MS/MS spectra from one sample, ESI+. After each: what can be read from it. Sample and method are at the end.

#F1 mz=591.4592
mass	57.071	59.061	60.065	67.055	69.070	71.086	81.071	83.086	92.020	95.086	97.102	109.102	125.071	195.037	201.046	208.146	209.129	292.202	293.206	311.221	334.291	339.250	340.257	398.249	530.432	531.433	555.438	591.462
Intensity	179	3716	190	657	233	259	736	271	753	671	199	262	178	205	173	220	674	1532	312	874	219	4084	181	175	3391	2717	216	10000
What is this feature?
Tentative composition C34H64NaO6+. tR 6.8 min.

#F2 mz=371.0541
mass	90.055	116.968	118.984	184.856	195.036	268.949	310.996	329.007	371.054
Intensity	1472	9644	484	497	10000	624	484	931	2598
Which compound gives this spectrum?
Reads as metal adduct ion. (p = 0.78). tR 6.9 min.

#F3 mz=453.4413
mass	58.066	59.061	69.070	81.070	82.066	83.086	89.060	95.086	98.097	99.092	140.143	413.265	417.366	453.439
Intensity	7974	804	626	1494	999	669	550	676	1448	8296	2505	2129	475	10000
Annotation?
Small ions: 140.143 C9H18N+, 99.092 C5H11N2+, 98.097 C6H12N+, 95.086 C7H11+, 89.060 C4H9O2+, 83.086 C6H11+, 82.066 C5H8N+, 81.070 C6H9+, 69.070 C5H9+, 59.061 C2H7N2+. tR 6.8 min.

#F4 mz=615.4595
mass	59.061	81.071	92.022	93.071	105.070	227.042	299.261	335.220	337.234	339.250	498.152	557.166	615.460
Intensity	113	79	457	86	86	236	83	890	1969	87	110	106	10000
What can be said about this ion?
Tentative composition C36H64NaO6+. tR 6.8 min.

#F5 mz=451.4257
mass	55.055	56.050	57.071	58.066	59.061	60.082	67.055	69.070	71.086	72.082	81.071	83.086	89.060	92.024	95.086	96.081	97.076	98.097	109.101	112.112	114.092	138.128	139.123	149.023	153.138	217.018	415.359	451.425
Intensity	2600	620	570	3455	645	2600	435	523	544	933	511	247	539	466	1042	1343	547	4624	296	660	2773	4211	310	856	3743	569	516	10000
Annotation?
Small ions: 149.023 C8H5O3+, 138.128 C9H16N+, 114.092 C6H12NO+, 112.112 C7H14N+, 109.101 C8H13+, 98.097 C6H12N+, 97.076 C5H9N2+, 96.081 C6H10N+, 95.086 C7H11+, 89.060 C4H9O2+, 83.086 C6H11+, 81.071 C6H9+, 72.082 C4H10N+, 71.086 C5H11+, 69.070 C5H9+, 67.055 C5H7+, 59.061 C2H7N2+. Possible markers: 149.023 (phthalate). tR 6.9 min.

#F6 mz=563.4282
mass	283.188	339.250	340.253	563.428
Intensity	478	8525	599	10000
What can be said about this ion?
Tentative composition C32H60NaO6+. tR 6.7 min.

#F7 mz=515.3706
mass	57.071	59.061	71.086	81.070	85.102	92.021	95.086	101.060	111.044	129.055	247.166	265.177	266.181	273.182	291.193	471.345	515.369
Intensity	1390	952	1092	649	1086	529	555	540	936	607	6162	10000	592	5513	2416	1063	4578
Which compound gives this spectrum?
Ion C30H52NaO5+, likely [M+Na]+ of C30H52O5; structure open. tR 6.9 min.

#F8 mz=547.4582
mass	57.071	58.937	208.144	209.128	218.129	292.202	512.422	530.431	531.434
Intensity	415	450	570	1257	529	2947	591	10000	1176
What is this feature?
Ion C32H59N4O3+, likely [M+NH4]+ of C32H55N3O3; structure open. (p = 0.82). tR 6.8 min.
Structure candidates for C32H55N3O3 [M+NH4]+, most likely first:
  CCCCCCCCCCCCCCCC(=O)Nc1cc(NC(=O)C(C)(C)C)cc(NC(=O)C(C)(C)C)c1 (in silico), p=0.18
  something else, p=0.82
Annotated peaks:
  530.431 C32H56N3O3+ (NH3 lost)
  512.422 C32H54N3O2+ (H2O + NH3 lost)
  218.129 C12H16N3O+
  209.128 C11H17N2O2+
  208.144 C11H18N3O+
  57.071 C4H9+

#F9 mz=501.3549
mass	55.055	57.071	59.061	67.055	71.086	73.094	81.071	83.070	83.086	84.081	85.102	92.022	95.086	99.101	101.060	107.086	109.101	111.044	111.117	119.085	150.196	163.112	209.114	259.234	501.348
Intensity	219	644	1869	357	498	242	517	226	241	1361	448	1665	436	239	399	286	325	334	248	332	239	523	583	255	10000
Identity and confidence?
Small ions: 163.112 C11H15O+, 119.085 C9H11+, 111.117 C8H15+, 111.044 C6H7O2+, 109.101 C8H13+, 107.086 C8H11+, 101.060 C5H9O2+, 95.086 C7H11+, 85.102 C6H13+, 84.081 C5H10N+, 83.086 C6H11+, 81.071 C6H9+, 71.086 C5H11+, 67.055 C5H7+, 55.055 C4H7+. Possible markers: 84.081 (lysine or pipecolate immonium). tR 6.8 min.

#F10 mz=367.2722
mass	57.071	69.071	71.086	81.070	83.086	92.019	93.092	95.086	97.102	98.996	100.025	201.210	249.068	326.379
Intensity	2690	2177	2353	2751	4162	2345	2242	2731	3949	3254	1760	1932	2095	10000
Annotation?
Small ions: 97.102 C7H13+, 95.086 C7H11+, 83.086 C6H11+, 81.070 C6H9+, 71.086 C5H11+. tR 6.8 min.

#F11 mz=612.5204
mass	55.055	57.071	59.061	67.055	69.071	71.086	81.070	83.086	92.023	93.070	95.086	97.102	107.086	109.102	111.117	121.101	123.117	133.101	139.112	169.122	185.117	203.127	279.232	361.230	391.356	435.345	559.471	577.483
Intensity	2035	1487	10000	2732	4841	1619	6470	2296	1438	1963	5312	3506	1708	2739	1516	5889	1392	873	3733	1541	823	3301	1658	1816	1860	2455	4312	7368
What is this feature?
Tentative composition C36H70NO6+. (p = 0.53). tR 6.8 min.
Annotated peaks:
  577.483 C36H65O5+ (H2O + NH3 lost)
  279.232 C18H31O2+
  203.127 C10H19O4+
  185.117 C10H17O3+
  169.122 C10H17O2+
  139.112 C9H15O+
  133.101 C10H13+
  123.117 C9H15+
  121.101 C9H13+
  111.117 C8H15+
  109.102 C8H13+
  107.086 C8H11+
  97.102 C7H13+
  95.086 C7H11+
  93.070 C7H9+
  83.086 C6H11+
  81.070 C6H9+
  71.086 C5H11+
  69.071 C5H9+
  67.055 C5H7+
  57.071 C4H9+
  55.055 C4H7+

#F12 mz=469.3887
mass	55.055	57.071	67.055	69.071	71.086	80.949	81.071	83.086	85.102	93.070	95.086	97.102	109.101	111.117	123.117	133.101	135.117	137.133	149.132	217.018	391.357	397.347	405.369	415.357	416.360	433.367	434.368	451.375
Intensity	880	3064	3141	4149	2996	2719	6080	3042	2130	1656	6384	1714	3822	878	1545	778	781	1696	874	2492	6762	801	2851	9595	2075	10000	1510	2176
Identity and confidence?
Ion C28H53O5+, likely [M+H]+ of C28H52O5; structure open. (p = 0.78). tR 6.8 min.
Annotated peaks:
  397.347 C28H45O+ (H8O4 lost)
  391.357 C26H47O2+ (C2H6O3 lost)
  149.132 C11H17+
  137.133 C10H17+
  135.117 C10H15+
  133.101 C10H13+
  123.117 C9H15+
  111.117 C8H15+
  109.101 C8H13+
  97.102 C7H13+
  95.086 C7H11+
  93.070 C7H9+
  85.102 C6H13+
  83.086 C6H11+
  81.071 C6H9+
  71.086 C5H11+
  69.071 C5H9+
  67.055 C5H7+
  57.071 C4H9+
  55.055 C4H7+

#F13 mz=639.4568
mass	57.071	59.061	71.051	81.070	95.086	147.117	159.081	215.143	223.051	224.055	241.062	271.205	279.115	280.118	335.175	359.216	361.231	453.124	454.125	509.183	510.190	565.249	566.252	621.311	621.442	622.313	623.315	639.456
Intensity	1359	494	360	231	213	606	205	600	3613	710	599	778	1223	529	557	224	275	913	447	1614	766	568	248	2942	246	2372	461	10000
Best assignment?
Small ions: 147.117 C11H15+, 95.086 C7H11+, 81.070 C6H9+. tR 6.8 min.

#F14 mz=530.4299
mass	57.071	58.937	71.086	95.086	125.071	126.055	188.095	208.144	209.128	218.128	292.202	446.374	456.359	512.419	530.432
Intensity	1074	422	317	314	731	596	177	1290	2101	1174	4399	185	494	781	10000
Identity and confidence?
Small ions: 126.055 C6H8NO2+, 125.071 C6H9N2O+, 95.086 C7H11+, 71.086 C5H11+, 57.071 C4H9+. tR 6.7 min.

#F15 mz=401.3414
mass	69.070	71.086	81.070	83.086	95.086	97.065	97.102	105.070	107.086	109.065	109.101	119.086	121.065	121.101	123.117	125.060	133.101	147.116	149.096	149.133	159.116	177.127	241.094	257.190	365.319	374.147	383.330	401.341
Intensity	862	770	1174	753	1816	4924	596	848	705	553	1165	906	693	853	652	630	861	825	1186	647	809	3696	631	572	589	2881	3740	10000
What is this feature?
Ion C27H45O2+, likely [M+H]+ of C27H44O2; structure open. Class: Steroids and steroid derivatives. (p = 0.89). tR 6.8 min.
Structure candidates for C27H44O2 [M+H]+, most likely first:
  7-alpha-hydroxy-4-cholesten-3-one, CC(C)CCCC(C)C1CCC2C3C(O)CC4=CC(=O)CCC4(C)C3CCC12C, p=0.24
  CC(C)CCCC(C)C1CCC2C3CCC4=CC(=O)CC(O)C4(C)C3CCC12C, p=0.05
  cholesta-5,7-dien-3beta,4beta-diol, CC(C)CCCC(C)C1CCC2C3=CC=C4C(O)C(O)CCC4(C)C3CCC21C, p=0.05
  CC(C)CCCC(C)C1CCC2C3CCC4(O)C=CC(=O)CC4(C)C3CCC12C, p=0.04
  something else, p=0.62
Annotated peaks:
  401.341 C27H45O2+ (precursor)
  177.127 C12H17O+
  159.116 C12H15+
  149.133 C11H17+
  149.096 C10H13O+
  133.101 C10H13+
  125.060 C7H9O2+
  123.117 C9H15+
  121.101 C9H13+
  121.065 C8H9O+
  119.086 C9H11+
  109.101 C8H13+
  109.065 C7H9O+
  107.086 C8H11+
  105.070 C8H9+
  97.102 C7H13+
  97.065 C6H9O+
  95.086 C7H11+
  83.086 C6H11+
  81.070 C6H9+
  71.086 C5H11+
  69.070 C5H9+

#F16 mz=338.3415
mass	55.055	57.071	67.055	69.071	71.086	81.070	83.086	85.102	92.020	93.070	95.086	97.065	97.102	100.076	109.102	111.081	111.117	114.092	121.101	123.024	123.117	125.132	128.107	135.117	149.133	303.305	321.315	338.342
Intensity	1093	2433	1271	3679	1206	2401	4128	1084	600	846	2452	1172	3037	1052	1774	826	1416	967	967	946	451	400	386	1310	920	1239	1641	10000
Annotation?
Ion C22H44NO+, likely [M+H]+ of C22H43NO; structure open. Class: Fatty Acyls. (p = 0.93). tR 6.7 min.
Annotated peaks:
  338.342 C22H44NO+ (precursor)
  321.315 C22H41O+ (NH3 lost)
  303.305 C22H39+ (H2O + NH3 lost)
  149.133 C11H17+
  135.117 C10H15+
  128.107 C7H14NO+
  125.132 C9H17+
  123.117 C9H15+
  121.101 C9H13+
  114.092 C6H12NO+
  111.117 C8H15+
  111.081 C7H11O+
  109.102 C8H13+
  100.076 C5H10NO+
  97.102 C7H13+
  97.065 C6H9O+
  95.086 C7H11+
  93.070 C7H9+
  85.102 C6H13+
  83.086 C6H11+
  81.070 C6H9+
  71.086 C5H11+
  69.071 C5H9+
  67.055 C5H7+
  57.071 C4H9+
  55.055 C4H7+

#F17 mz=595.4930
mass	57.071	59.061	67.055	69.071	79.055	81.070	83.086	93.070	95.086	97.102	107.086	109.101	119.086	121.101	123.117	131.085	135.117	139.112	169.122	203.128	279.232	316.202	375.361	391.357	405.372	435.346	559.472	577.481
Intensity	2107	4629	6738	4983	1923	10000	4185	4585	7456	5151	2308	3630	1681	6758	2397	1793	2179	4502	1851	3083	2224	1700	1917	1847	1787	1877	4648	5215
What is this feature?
Tentative composition C36H67O6+. (p = 0.88). tR 6.8 min.
Annotated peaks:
  559.472 C36H63O4+ (2 H2O lost)
  435.346 C27H47O4+
  391.357 C26H47O2+
  203.128 C10H19O4+
  169.122 C10H17O2+
  139.112 C9H15O+
  135.117 C10H15+
  131.085 C10H11+
  123.117 C9H15+
  121.101 C9H13+
  119.086 C9H11+
  109.101 C8H13+
  107.086 C8H11+
  97.102 C7H13+
  95.086 C7H11+
  93.070 C7H9+
  83.086 C6H11+
  81.070 C6H9+
  79.055 C6H7+
  69.071 C5H9+
  67.055 C5H7+
  57.071 C4H9+

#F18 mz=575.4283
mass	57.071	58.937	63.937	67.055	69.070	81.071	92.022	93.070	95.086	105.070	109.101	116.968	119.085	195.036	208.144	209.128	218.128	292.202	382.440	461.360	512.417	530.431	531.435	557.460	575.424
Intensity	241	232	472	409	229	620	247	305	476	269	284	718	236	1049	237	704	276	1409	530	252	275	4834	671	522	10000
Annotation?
Small ions: 109.101 C8H13+, 105.070 C8H9+, 95.086 C7H11+, 93.070 C7H9+, 81.071 C6H9+, 67.055 C5H7+. tR 6.8 min.

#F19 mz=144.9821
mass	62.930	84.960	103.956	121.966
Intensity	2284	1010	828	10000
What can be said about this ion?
Reads as inorganic or metal-containing ion. (p = 0.80). tR 6.8 min.

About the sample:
Organism: Homo sapiens
Acquired on: Q-Exactive MS
Study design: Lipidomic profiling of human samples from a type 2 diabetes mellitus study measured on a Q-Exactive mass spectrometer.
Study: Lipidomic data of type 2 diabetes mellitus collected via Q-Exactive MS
Keywords: metabolomics
Accession: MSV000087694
